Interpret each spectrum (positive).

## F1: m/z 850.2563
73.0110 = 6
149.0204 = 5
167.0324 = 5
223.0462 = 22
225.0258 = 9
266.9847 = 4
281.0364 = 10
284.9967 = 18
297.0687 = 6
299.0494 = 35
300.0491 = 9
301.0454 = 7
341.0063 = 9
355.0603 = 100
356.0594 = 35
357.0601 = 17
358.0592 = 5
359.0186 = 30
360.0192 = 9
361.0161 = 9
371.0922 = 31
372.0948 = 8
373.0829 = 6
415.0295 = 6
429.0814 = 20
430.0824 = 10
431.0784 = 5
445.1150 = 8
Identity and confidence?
Ion formula probably C42H44NO18+. This ion alone may not settle the call. Retention 7.6 min.
Peaks: 429.0814 C21H17O10+; 415.0295 C19H11O11+; 371.0922 C23H15O5+; 356.0594 C11H16O13+•; 284.9967 C6H7NO12+•

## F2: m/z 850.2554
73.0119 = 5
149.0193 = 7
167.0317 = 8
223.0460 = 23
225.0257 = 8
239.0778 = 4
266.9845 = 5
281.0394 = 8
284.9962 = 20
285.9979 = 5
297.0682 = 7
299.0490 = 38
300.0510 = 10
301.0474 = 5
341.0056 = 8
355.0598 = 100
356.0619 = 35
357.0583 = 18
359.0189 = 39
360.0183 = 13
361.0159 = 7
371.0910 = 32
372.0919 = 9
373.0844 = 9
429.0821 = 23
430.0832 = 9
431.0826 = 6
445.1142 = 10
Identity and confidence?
Ion formula probably C42H44NO18+. This ion alone may not settle the call. Retention 7.6 min.
Peaks: 445.1142 C22H21O10+; 431.0826 C17H19O13+; 429.0821 C21H17O10+; 371.0910 C23H15O5+; 360.0183 C9H12O15+•; 284.9962 C6H7NO12+•

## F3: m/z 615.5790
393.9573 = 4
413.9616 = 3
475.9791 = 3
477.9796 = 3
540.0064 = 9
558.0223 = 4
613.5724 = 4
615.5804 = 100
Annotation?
Likely inorganic or metal-containing ion. Retention 7.6 min.

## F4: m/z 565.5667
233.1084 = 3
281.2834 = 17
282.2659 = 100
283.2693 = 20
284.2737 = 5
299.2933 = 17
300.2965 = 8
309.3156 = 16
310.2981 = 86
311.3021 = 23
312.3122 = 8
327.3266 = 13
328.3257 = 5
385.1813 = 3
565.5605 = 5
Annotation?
Ranked ion formulas (unconfirmed): C36H73N2O2+, score 0.50. If right, neutral C36H72N2O2, [M+H]+. Assuming C36H73N2O2+: main product ions: 327.3266 C21H43O2+, 309.3156 C21H41O+, 281.2834 C19H37O+. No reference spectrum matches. Retention 7.7 min.

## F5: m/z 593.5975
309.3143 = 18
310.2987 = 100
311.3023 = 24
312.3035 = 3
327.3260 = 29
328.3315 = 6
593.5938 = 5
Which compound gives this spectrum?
Ranked ion formulas (unconfirmed): C38H77N2O2+, score 0.28. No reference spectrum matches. Retention 7.2 min.

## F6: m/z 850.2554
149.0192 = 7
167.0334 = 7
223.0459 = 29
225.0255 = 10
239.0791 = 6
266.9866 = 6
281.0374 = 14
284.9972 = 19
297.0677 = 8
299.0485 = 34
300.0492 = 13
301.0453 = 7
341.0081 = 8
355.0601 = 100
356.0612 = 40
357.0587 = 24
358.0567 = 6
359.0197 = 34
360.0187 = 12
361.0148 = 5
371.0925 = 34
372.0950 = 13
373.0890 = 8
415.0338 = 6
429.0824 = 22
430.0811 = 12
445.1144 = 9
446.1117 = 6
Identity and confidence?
Ion formula probably C42H44NO18+. This ion alone may not settle the call. Retention 7.6 min.
Peaks: 445.1144 C22H21O10+; 429.0824 C21H17O10+; 371.0925 C23H15O5+; 360.0187 C12H10NO12+; 358.0567 C17H12NO8+; 284.9972 C6H7NO12+•; 281.0374 C8H11NO10+•; 167.0334 C8H7O4+

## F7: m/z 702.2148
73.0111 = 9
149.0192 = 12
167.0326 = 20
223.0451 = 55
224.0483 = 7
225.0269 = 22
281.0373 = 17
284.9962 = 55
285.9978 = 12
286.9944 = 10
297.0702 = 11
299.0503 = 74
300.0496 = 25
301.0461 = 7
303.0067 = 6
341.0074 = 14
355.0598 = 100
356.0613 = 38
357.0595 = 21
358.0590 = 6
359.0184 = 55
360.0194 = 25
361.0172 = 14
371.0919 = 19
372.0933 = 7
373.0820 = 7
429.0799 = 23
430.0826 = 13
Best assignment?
Ranked ion formulas (unconfirmed): C32H36N3O15+, score 0.25. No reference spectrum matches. Retention 7.0 min.

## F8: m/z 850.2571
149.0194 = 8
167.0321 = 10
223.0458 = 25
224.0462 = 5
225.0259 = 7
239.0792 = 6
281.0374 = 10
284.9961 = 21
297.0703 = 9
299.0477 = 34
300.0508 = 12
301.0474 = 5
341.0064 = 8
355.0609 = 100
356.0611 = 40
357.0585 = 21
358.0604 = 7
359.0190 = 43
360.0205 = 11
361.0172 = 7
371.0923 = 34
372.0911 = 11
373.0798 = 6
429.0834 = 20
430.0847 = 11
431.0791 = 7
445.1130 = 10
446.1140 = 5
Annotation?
Ion formula probably C42H44NO18+. This ion alone may not settle the call. Retention 7.6 min.
Peaks: 446.1140 C14H24NO15+; 445.1130 C22H21O10+; 429.0834 C24H15NO7+•; 371.0923 C23H15O5+; 356.0611 C14H14NO10+; 284.9961 C6H7NO12+•; 281.0374 C8H11NO10+•; 223.0458 C7H11O8+

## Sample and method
Mass spectrometer: impact HD
Sample: run type: pooled QC
Title: Human Skin Microbiome Isolates
Accession: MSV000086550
